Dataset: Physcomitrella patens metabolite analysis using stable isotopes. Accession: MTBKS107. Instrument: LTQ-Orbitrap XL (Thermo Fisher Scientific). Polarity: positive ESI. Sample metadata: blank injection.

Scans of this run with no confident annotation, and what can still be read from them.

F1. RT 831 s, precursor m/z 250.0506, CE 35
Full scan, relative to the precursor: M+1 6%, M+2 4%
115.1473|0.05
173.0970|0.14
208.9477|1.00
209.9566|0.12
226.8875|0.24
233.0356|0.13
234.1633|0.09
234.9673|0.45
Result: Likely inorganic or metal-containing ion. This scan alone may not settle the call. Estimated probability 0.78.

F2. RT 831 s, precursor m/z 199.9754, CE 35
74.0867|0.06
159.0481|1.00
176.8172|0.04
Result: Likely inorganic or metal-containing ion. This scan alone may not settle the call. Estimated probability 0.78. The spectrum may be mixed.

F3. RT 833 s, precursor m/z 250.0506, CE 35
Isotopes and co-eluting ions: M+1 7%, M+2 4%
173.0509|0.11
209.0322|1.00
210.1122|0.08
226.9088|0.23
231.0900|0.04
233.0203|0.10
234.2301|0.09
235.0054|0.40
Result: Likely inorganic or metal-containing ion. This scan alone may not settle the call. Estimated probability 0.78.
